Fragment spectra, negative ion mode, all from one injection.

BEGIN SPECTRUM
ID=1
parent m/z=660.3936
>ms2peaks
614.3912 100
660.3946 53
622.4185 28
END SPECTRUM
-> Ion formula probably C32H57ClN5O7-. What was isolated is the M+2 isotope of that ion.

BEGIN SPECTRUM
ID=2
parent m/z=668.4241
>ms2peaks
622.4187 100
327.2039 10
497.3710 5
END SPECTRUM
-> Composition C33H58N5O9-; not identified further. Class: Peptidomimetics. Confidence 1.00.
Assigned peaks: 622.4187: C32H56N5O7- (CH2O2 lost); 327.2039: C15H27N4O4-

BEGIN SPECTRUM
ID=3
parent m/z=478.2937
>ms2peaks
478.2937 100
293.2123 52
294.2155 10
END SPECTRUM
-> Tentatively the lipid LPE 18:1 (C23H46NO7P, [M-H]-). This scan alone may not settle the call. Confidence 0.52.
Assigned peaks: 478.2937: C23H45NO7P- (precursor); 293.2123: C18H29O3-

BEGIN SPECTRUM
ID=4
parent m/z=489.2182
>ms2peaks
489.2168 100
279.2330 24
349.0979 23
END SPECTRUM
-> Composition C32H29N2O3-; not identified further. This scan alone may not settle the call.

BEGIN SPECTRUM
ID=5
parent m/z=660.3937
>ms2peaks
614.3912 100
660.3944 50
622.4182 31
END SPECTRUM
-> Ion formula probably C32H57ClN5O7-. What was isolated is the M+2 isotope of that ion.

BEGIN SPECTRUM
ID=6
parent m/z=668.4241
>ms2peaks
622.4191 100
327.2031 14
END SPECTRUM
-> Composition C33H58N5O9-; not identified further. Class: Peptidomimetics. Confidence 1.00.
Assigned peaks: 622.4191: C32H56N5O7- (CH2O2 lost)

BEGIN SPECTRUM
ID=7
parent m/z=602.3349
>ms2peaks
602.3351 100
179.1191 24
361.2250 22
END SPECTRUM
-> Ion formula probably C34H44N5O5-. This scan alone may not settle the call. Confidence 0.70.
Assigned peaks: 602.3351: C34H44N5O5- (precursor); 361.2250: C19H29N4O3-; 179.1191: C10H15N2O-
Possible structures for C34H45N5O5 [M-H]- (probability): 15% Nidulanin A, C=CC(C)(C)Nc1ccccc1C(=O)CC1NC(=O)C(C(C)C)NC(=O)C(C(C)C)NC(=O)C(Cc2ccccc2)NC1=O; 85% other

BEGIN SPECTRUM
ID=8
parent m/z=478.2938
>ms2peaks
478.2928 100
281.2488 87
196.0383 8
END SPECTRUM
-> Tentatively the lipid LPE 18:1 (C23H46NO7P, [M-H]-). Confidence 0.56.
Assigned peaks: 478.2928: C23H45NO7P- (precursor); 281.2488: C18H33O2-; 196.0383: C5H11NO5P-

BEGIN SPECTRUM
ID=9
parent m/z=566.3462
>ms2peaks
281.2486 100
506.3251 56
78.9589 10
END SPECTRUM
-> Likely formula C26H52NO7P ([M+HCOO]-, ion C27H53NO9P-). Class: Glycerophospholipids. Confidence 0.99.
Assigned peaks: 506.3251: C25H49NO7P- (C2H4O2 lost); 281.2486: C18H33O2-; 78.9589: O3P-

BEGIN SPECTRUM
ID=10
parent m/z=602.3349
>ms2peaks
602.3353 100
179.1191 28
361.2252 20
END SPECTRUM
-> Ion formula probably C34H44N5O5-. This scan alone may not settle the call. Confidence 0.70.
Assigned peaks: 602.3353: C34H44N5O5- (precursor); 361.2252: C19H29N4O3-; 179.1191: C10H15N2O-
Possible structures for C34H45N5O5 [M-H]- (probability): 15% Nidulanin A, C=CC(C)(C)Nc1ccccc1C(=O)CC1NC(=O)C(C(C)C)NC(=O)C(C(C)C)NC(=O)C(Cc2ccccc2)NC1=O; 85% other

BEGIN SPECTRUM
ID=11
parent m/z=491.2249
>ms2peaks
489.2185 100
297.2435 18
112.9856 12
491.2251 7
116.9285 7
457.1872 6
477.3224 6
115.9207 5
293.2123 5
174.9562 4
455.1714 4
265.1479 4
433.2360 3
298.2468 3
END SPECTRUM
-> Likely formula C32H30N2O3 ([M-H]-, ion C32H29N2O3-). What was isolated is the M+2 isotope of that ion. Confidence 0.77.

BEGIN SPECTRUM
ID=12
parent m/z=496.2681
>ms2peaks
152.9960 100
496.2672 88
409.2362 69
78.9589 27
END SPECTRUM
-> Probably LPS 16:0, C22H44NO9P, as [M-H]-. Confidence 0.87.
Assigned peaks: 496.2672: C22H43NO9P- (precursor); 409.2362: C19H38O7P- (C3H5NO2 lost); 152.9960: C3H6O5P-; 78.9589: O3P-

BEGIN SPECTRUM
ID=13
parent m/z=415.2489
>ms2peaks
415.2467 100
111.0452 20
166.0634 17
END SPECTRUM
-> Composition C25H35O5-; not identified further. Confidence 0.99.
Assigned peaks: 415.2467: C25H35O5- (precursor); 166.0634: C9H10O3-•; 111.0452: C6H7O2-

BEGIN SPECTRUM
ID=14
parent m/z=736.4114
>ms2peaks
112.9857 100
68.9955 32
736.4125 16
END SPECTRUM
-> Composition C34H59N5NaO11-; not identified further. Another ion of the same compound would help confirm this. Confidence 0.91.
Assigned peaks: 736.4125: C34H59N5NaO11- (precursor); 112.9857: C2H2NaO4-; 68.9955: CH2NaO2-

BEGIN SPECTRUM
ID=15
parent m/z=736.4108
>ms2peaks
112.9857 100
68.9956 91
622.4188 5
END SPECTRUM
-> Composition C34H59N5NaO11-; not identified further. Another ion of the same compound would help confirm this. Confidence 0.91.
Assigned peaks: 622.4188: C32H56N5O7-; 112.9857: C2H2NaO4-; 68.9956: CH2NaO2-

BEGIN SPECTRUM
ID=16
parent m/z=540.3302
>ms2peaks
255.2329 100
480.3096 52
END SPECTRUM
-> Probably LPC 16:0, C24H50NO7P, as [M+HCOO]-. Confidence 0.80.
Assigned peaks: 480.3096: C23H47NO7P- (C2H4O2 lost); 255.2329: C16H31O2-

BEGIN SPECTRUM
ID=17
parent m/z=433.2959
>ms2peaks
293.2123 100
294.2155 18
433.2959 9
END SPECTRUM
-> Ion formula probably C26H41O5-. This scan alone may not settle the call. Confidence 0.79.
Assigned peaks: 433.2959: C26H41O5- (precursor); 293.2123: C18H29O3-

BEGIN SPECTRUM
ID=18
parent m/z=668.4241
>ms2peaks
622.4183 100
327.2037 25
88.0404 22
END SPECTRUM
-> Ion formula probably C33H58N5O9-. Confidence 0.80.
Assigned peaks: 622.4183: C32H56N5O7- (CH2O2 lost); 327.2037: C15H27N4O4-; 88.0404: C3H6NO2-

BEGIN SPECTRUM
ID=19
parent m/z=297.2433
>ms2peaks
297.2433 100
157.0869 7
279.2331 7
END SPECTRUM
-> Composition C18H33O3-; not identified further. Confidence 1.00.
Assigned peaks: 297.2433: C18H33O3- (precursor); 279.2331: C18H31O2- (H2O lost); 157.0869: C8H13O3-

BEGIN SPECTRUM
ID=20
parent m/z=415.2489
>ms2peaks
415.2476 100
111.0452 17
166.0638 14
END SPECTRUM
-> Composition C25H35O5-; not identified further. Confidence 0.99.
Assigned peaks: 415.2476: C25H35O5- (precursor); 166.0638: C9H10O3-•; 111.0452: C6H7O2-

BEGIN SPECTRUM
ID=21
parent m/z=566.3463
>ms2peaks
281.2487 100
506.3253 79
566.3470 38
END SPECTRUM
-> Likely formula C26H52NO7P ([M+HCOO]-, ion C27H53NO9P-). Confidence 0.99.
Assigned peaks: 566.3470: C27H53NO9P- (precursor); 506.3253: C25H49NO7P- (C2H4O2 lost); 281.2487: C18H33O2-

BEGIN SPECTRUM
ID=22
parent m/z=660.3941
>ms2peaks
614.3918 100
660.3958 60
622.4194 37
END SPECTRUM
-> Ion formula probably C32H57ClN5O7-. What was isolated is the M+2 isotope of that ion.

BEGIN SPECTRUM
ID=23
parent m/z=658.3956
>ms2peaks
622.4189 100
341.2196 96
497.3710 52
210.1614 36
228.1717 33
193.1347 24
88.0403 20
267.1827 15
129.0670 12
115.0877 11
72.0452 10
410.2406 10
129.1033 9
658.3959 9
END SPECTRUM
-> Likely formula C32H57N5O7 ([M+Cl]-, ion C32H57ClN5O7-). Confidence 0.77.
Assigned peaks: 658.3959: C32H57ClN5O7- (precursor); 622.4189: C32H56N5O7- (HCl lost); 497.3710: C26H49N4O5-; 410.2406: C19H32N5O5-; 341.2196: C16H29N4O4-; 267.1827: C13H23N4O2-; 228.1717: C11H22N3O2-; 210.1614: C11H20N3O-; 193.1347: C11H17N2O-; 129.1033: C6H13N2O-; 129.0670: C5H9N2O2-; 115.0877: C5H11N2O-; 88.0403: C3H6NO2-; 72.0452: C3H6NO-

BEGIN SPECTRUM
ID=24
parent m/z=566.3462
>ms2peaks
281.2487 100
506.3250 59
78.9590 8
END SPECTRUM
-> Likely formula C26H52NO7P ([M+HCOO]-, ion C27H53NO9P-). Class: Glycerophospholipids. Confidence 0.99.
Assigned peaks: 506.3250: C25H49NO7P- (C2H4O2 lost); 281.2487: C18H33O2-; 78.9590: O3P-

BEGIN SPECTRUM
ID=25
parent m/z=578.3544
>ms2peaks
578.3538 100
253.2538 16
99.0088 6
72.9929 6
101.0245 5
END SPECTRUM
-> Likely formula C28H53NO11 ([M-H]-, ion C28H52NO11-). This scan alone may not settle the call. Confidence 0.77.
Assigned peaks: 578.3538: C28H52NO11- (precursor); 253.2538: C17H33O-; 101.0245: C4H5O3-; 99.0088: C4H3O3-; 72.9929: C2HO3-

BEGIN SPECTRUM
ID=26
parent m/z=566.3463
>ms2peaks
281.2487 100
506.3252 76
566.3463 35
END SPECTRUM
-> Likely formula C26H52NO7P ([M+HCOO]-, ion C27H53NO9P-). Class: Glycerophospholipids. Confidence 0.99.
Assigned peaks: 566.3463: C27H53NO9P- (precursor); 506.3252: C25H49NO7P- (C2H4O2 lost); 281.2487: C18H33O2-

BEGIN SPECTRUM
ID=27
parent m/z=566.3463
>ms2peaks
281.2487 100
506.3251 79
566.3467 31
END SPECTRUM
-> Likely formula C26H52NO7P ([M+HCOO]-, ion C27H53NO9P-). Class: Glycerophospholipids. Confidence 0.99.
Assigned peaks: 566.3467: C27H53NO9P- (precursor); 506.3251: C25H49NO7P- (C2H4O2 lost); 281.2487: C18H33O2-

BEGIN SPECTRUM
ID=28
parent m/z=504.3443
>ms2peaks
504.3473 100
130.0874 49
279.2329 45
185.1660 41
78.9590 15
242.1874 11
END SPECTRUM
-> Candidate ion formulas, none certain: C28H46N3O5- (score 0.36, explains 86%). Small ions: 130.0874 C6H12NO2-.

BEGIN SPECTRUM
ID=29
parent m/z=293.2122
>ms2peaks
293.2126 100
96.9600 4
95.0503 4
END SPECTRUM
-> Composition C18H29O3-; not identified further. May be an in-source fragment.
